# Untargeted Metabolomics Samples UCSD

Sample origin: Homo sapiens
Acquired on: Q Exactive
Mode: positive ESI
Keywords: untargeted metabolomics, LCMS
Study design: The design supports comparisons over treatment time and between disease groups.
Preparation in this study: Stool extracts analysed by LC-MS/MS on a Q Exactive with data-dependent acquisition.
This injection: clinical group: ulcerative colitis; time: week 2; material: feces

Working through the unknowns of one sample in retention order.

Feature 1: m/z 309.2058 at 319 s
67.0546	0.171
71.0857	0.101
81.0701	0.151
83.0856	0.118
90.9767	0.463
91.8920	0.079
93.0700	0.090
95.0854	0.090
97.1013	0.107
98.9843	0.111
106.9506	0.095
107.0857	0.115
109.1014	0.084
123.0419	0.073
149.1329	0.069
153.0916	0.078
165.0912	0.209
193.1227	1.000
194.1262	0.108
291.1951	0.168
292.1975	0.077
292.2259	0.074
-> Tentatively the lipid FA 18:4;O2 (C18H28O4, [M+H]+). Confidence 0.52.
Annotated peaks: 67.0546 = C5H7+; 71.0857 = C5H11+; 81.0701 = C6H9+; 83.0856 = C6H11+; 93.0700 = C7H9+; 95.0854 = C7H11+; 97.1013 = C7H13+; 107.0857 = C8H11+; 109.1014 = C8H13+; 149.1329 = C11H17+; 153.0916 = C9H13O2+; 165.0912 = C10H13O2+; 193.1227 = C12H17O2+; 291.1951 = C18H27O3+ loss of H2O

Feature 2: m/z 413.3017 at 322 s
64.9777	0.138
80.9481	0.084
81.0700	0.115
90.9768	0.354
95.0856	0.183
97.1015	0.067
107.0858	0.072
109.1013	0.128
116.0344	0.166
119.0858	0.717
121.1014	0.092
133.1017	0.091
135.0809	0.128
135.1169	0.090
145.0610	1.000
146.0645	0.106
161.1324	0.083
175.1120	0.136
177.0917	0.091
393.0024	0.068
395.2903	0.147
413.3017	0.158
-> Ion formula probably C22H41N2O5+. Another ion of the same compound would help confirm this. Confidence 0.82.
Annotated peaks: 81.0700 = C6H9+; 95.0856 = C7H11+; 97.1015 = C7H13+; 107.0858 = C8H11+; 109.1013 = C8H13+; 116.0344 = C4H6NO3+; 119.0858 = C9H11+; 121.1014 = C9H13+; 133.1017 = C10H13+; 135.0809 = C9H11O+; 135.1169 = C10H15+; 145.0610 = C5H9N2O3+; 161.1324 = C12H17+; 175.1120 = C12H15O+; 177.0917 = C11H13O2+; 395.2903 = C22H39N2O4+ loss of H2O; 413.3017 = C22H41N2O5+ precursor

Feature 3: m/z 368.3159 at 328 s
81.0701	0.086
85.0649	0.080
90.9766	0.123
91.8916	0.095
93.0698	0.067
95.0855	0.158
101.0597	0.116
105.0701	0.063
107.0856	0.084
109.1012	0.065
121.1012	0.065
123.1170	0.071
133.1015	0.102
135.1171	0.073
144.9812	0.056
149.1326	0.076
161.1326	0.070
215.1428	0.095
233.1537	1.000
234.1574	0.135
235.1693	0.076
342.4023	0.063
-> Ion formula probably C22H42NO3+. Another ion of the same compound would help confirm this. Much of the strong signal is not assigned to this ion.

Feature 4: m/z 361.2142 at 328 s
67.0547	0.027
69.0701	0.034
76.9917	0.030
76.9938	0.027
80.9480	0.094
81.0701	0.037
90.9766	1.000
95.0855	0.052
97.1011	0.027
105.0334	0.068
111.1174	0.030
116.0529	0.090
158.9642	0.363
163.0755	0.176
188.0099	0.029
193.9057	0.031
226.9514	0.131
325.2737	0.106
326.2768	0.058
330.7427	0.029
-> Ion formula probably C20H34KO3+. Another ion of the same compound would help confirm this. Much of the strong signal is not assigned to this ion.

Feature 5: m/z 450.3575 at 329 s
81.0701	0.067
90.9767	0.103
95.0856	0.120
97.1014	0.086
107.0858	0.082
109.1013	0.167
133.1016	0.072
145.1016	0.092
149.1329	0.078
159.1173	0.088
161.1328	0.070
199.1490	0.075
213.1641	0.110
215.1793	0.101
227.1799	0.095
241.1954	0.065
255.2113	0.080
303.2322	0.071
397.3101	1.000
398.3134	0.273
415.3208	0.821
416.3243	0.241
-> C27H48NO4+; most likely C27H44O4 as [M+NH4]+. No structure assigned. Likely class: Steroids and steroid derivatives. Confidence 0.89.
Annotated peaks: 81.0701 = C6H9+; 95.0856 = C7H11+; 97.1014 = C7H13+; 107.0858 = C8H11+; 109.1013 = C8H13+; 133.1016 = C10H13+; 145.1016 = C11H13+; 149.1329 = C11H17+; 159.1173 = C12H15+; 161.1328 = C12H17+; 199.1490 = C15H19+; 213.1641 = C16H21+; 215.1793 = C16H23+; 227.1799 = C17H23+; 241.1954 = C18H25+; 303.2322 = C20H31O2+; 397.3101 = C27H41O2+ loss of 2 H2O + NH3; 415.3208 = C27H43O3+ loss of H2O + NH3
Ranked candidates for C27H44O4 [M+NH4]+: 0.17 3beta,7alpha-Dihydroxy-5-cholestenoate, CC(CCCC(C)C1CCC2C3C(O)C=C4CC(O)CCC4(C)C3CCC12C)C(=O)O; 0.03 CC(CCCC(C)C1CCC2C3=CCC4CC(O)CCC4(C)C3CC(O)C21C)C(=O)O (in silico); 0.80 something else

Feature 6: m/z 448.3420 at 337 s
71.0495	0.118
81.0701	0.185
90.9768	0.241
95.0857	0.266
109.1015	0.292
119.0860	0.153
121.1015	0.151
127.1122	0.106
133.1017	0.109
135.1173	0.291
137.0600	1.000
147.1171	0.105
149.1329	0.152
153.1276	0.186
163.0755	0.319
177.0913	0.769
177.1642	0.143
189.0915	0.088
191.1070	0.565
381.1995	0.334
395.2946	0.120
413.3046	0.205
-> Ion formula probably C27H46NO4+. Confidence 0.66.
Annotated peaks: 71.0495 = C4H7O+; 81.0701 = C6H9+; 95.0857 = C7H11+; 109.1015 = C8H13+; 119.0860 = C9H11+; 121.1015 = C9H13+; 127.1122 = C8H15O+; 133.1017 = C10H13+; 135.1173 = C10H15+; 137.0600 = C8H9O2+; 147.1171 = C11H15+; 149.1329 = C11H17+; 153.1276 = C10H17O+; 163.0755 = C10H11O2+; 177.0913 = C11H13O2+; 177.1642 = C13H21+; 189.0915 = C12H13O2+; 191.1070 = C12H15O2+; 395.2946 = C27H39O2+ loss of 2 H2O + NH3; 413.3046 = C27H41O3+ loss of H2O + NH3
Ranked candidates for C27H42O4 [M+NH4]+: 0.09 CC(=CCCC1(C)CCc2cc(O)cc(C)c2O1)CCC=C(C)CCC(O)C(C)(C)O (in silico); 0.04 CC(C)=CCCC(C)(O)C(O)CCC(C)=CCCC1(C)CCc2cc(O)cc(C)c2O1; 0.03 Plastoquinone 1, CC(=CCCC(C)=CCc1cc(O)cc(C)c1O)CCC=C(C)CCC(O)C(C)(C)O; 0.84 something else

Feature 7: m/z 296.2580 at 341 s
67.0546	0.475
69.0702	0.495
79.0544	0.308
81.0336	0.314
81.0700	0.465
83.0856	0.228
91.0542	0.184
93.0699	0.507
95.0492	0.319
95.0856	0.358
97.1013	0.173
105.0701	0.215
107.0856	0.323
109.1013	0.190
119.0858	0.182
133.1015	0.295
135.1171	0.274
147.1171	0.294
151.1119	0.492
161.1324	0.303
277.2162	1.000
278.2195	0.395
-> Composition C18H34NO2+; not identified further. Confidence 1.00.
Annotated peaks: 67.0546 = C5H7+; 69.0702 = C5H9+; 79.0544 = C6H7+; 81.0336 = C5H5O+; 81.0700 = C6H9+; 83.0856 = C6H11+; 91.0542 = C7H7+; 93.0699 = C7H9+; 95.0492 = C6H7O+; 95.0856 = C7H11+; 97.1013 = C7H13+; 105.0701 = C8H9+; 107.0856 = C8H11+; 109.1013 = C8H13+; 119.0858 = C9H11+; 133.1015 = C10H13+; 135.1171 = C10H15+; 147.1171 = C11H15+; 151.1119 = C10H15O+; 161.1324 = C12H17+

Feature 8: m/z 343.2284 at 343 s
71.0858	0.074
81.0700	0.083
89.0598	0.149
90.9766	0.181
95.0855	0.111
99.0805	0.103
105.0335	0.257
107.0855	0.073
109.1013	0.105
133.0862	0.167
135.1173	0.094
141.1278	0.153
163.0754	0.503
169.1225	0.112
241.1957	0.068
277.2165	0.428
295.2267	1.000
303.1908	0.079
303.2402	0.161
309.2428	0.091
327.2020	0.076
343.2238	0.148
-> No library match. Formula: undetermined. By mass alone: 169.1225 C10H17O2+, 141.1278 C9H17O+, 135.1173 C10H15+, 133.0862 C6H13O3+, 109.1013 C8H13+, 107.0855 C8H11+, 99.0805 C6H11O+, 95.0855 C7H11+, 89.0598 C4H9O2+, 81.0700 C6H9+, 71.0858 C5H11+.

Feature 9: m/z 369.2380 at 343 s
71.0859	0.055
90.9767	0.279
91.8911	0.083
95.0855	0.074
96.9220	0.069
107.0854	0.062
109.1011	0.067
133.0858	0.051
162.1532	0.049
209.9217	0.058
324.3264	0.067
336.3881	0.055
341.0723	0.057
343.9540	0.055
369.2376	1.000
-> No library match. Formula: undetermined. By mass alone: 133.0858 C6H13O3+, 109.1011 C8H13+, 107.0854 C8H11+, 95.0855 C7H11+, 71.0859 C5H11+.

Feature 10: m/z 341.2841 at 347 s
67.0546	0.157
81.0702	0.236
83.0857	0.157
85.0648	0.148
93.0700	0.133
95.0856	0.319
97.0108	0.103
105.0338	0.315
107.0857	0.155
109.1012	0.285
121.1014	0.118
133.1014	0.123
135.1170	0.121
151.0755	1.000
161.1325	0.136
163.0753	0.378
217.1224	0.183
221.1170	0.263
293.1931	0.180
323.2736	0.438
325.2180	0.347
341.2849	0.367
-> Ion formula probably C24H37O+. Possibly formed in the source. Confidence 0.53.
Annotated peaks: 67.0546 = C5H7+; 81.0702 = C6H9+; 83.0857 = C6H11+; 85.0648 = C5H9O+; 93.0700 = C7H9+; 95.0856 = C7H11+; 105.0338 = C7H5O+; 107.0857 = C8H11+; 109.1012 = C8H13+; 121.1014 = C9H13+; 133.1014 = C10H13+; 135.1170 = C10H15+; 161.1325 = C12H17+; 323.2736 = C24H35+ loss of H2O; 341.2849 = C24H37O+ precursor

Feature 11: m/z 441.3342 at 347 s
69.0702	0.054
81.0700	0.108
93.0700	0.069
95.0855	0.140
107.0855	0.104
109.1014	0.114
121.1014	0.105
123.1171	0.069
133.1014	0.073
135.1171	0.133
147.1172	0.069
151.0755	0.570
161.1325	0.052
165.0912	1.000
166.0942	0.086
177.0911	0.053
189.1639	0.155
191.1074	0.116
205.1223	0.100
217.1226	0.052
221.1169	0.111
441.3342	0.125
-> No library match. Ranked ion formulas (unconfirmed): C27H46NaO3+ 0.11. By mass alone: 165.0912 C10H13O2+, 161.1325 C12H17+, 151.0755 C9H11O2+, 147.1172 C11H15+, 135.1171 C10H15+, 133.1014 C10H13+, 123.1171 C9H15+, 121.1014 C9H13+, 109.1014 C8H13+, 107.0855 C8H11+, 95.0855 C7H11+, 93.0700 C7H9+, 81.0700 C6H9+, 69.0702 C5H9+.

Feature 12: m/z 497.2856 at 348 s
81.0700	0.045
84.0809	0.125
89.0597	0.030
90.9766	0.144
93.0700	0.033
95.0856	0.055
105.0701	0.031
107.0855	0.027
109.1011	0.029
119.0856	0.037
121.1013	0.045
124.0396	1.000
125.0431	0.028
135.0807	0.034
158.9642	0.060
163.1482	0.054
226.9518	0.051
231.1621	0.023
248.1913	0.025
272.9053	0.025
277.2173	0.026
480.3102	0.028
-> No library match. Ranked ion formulas (unconfirmed): C25H41N2O8+ 0.25. By mass alone: 163.1482 C12H19+, 124.0396 C6H6NO2+, 95.0856 C7H11+, 84.0809 C5H10N+.

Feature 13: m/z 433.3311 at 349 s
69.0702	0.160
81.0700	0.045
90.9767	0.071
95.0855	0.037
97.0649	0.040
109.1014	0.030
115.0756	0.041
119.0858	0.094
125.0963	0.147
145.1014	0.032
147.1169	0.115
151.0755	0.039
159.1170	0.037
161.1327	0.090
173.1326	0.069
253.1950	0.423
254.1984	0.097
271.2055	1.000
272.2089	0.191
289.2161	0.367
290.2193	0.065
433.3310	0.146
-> Tentatively Gitogenin, CC1CCC2(OC1)OC1CC3C4CCC5CC(O)C(O)CC5(C)C4CCC3(C)C1C2C or a related isomer (C27H44O4, [M+H]+). Confidence 0.51.
Annotated peaks: 69.0702 = C5H9+; 81.0700 = C6H9+; 97.0649 = C6H9O+; 115.0756 = C6H11O2+; 119.0858 = C9H11+; 125.0963 = C8H13O+; 147.1169 = C11H15+; 161.1327 = C12H17+; 173.1326 = C13H17+; 271.2055 = C19H27O+; 289.2161 = C19H29O2+; 433.3310 = C27H45O4+ precursor
Ranked candidates for C27H44O4 [M+H]+: 0.39 Gitogenin, CC1CCC2(OC1)OC1CC3C4CCC5CC(O)C(O)CC5(C)C4CCC3(C)C1C2C; 0.07 Rockogenin, CC1CCC2(OC1)OC1CC3C4CCC5CC(O)CCC5(C)C4CC(O)C3(C)C1C2C; 0.05 Chlorogenin, CC1CCC2(OC1)OC1CC3C4CC(O)C5CC(O)CCC5(C)C4CCC3(C)C1C2C; 0.04 5beta-spirostan-1beta,3alpha-diol, CC1CCC2(OC1)OC1CC3C4CCC5CC(O)CC(O)C5(C)C4CCC3(C)C1C2C; 0.45 something else

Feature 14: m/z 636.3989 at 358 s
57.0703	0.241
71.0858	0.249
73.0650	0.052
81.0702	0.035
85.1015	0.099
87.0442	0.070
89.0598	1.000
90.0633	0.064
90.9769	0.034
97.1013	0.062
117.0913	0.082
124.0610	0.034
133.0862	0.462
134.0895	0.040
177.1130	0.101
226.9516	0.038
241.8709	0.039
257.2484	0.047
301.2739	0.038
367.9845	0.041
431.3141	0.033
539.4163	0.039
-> C28H62NO12S+; most likely C28H58O12S as [M+NH4]+. No structure assigned. Likely class: Organic sulfuric acids and derivatives. Confidence 0.80.
Annotated peaks: 57.0703 = C4H9+; 71.0858 = C5H11+; 73.0650 = C4H9O+; 85.1015 = C6H13+; 87.0442 = C4H7O2+; 89.0598 = C4H9O2+; 97.1013 = C7H13+; 117.0913 = C6H13O2+; 133.0862 = C6H13O3+; 177.1130 = C8H17O4+; 257.2484 = C16H33O2+
Ranked candidates for C28H58O12S [M+NH4]+: 0.50 CCCCCCCCCCCCOCCOCCOCCOCCOCCOCCOCCOCCOS(=O)(=O)O; 0.50 something else

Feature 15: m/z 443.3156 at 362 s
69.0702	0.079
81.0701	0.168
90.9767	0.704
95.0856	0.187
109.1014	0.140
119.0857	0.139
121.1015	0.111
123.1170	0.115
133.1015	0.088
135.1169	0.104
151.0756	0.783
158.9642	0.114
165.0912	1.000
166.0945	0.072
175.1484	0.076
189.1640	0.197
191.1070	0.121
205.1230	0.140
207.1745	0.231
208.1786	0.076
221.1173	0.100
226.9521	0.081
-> C28H43O4+; most likely C28H42O4 as [M+H]+. No structure assigned. Confidence 0.73.
Annotated peaks: 69.0702 = C5H9+; 81.0701 = C6H9+; 95.0856 = C7H11+; 109.1014 = C8H13+; 119.0857 = C9H11+; 121.1015 = C9H13+; 123.1170 = C9H15+; 133.1015 = C10H13+; 135.1169 = C10H15+; 151.0756 = C9H11O2+; 165.0912 = C10H13O2+; 175.1484 = C13H19+; 189.1640 = C14H21+; 191.1070 = C12H15O2+; 205.1230 = C13H17O2+; 207.1745 = C14H23O+; 221.1173 = C13H17O3+
Ranked candidates for C28H42O4 [M+H]+: 0.14 CC(=CCCC1(C)CCc2c(C)c(O)cc(C)c2O1)CCC=C(C)CCCC(C)C(=O)O; 0.11 COc1cc(C)c2c(c1)CCC(C)(CCC=C(C)CCC=C(C)CCCC(C)C(=O)O)O2; 0.09 CC(=CCCC(C)=CCCC1(C)CCc2cc(O)c(C)c(C)c2O1)CCC=C(CO)CO; 0.66 something else

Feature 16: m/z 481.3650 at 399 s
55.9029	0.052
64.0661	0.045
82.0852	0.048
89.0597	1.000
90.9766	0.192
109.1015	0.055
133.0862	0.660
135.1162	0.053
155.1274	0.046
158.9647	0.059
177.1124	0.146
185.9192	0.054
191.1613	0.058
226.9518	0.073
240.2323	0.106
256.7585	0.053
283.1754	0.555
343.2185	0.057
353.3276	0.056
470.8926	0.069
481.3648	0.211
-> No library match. Formula: undetermined. By mass alone: 133.0862 C6H13O3+, 109.1015 C8H13+, 89.0597 C4H9O2+.

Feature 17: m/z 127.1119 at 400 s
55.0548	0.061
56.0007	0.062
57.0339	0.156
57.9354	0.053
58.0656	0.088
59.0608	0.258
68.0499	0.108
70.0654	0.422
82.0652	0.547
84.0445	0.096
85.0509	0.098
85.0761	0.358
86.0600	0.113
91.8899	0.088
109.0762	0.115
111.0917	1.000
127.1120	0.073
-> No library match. Formula: undetermined. By mass alone: 111.0917 C6H11N2+, 85.0761 C4H9N2+, 82.0652 C5H8N+, 70.0654 C4H8N+, 68.0499 C4H6N+, 59.0608 C2H7N2+, 58.0656 C3H8N+, 57.0339 C3H5O+, 55.0548 C4H7+.

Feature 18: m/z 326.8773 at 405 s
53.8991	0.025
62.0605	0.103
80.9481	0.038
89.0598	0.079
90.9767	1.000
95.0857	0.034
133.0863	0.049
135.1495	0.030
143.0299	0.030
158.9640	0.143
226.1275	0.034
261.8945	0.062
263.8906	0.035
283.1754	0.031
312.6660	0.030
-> Likely inorganic or metal-containing ion. Confidence 0.80.

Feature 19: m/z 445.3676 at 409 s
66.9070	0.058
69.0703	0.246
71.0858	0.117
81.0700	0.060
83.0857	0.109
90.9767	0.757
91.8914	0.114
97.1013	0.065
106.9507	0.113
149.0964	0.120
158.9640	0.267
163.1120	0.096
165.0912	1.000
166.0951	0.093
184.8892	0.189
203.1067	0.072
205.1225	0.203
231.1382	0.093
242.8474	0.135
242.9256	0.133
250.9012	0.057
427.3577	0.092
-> C29H49O3+; most likely C29H48O3 as [M+H]+. No structure assigned. Confidence 0.81.
Annotated peaks: 69.0703 = C5H9+; 71.0858 = C5H11+; 81.0700 = C6H9+; 83.0857 = C6H11+; 97.1013 = C7H13+; 149.0964 = C10H13O+; 163.1120 = C11H15O+; 165.0912 = C10H13O2+; 203.1067 = C13H15O2+; 205.1225 = C13H17O2+; 231.1382 = C15H19O2+; 427.3577 = C29H47O2+ loss of H2O
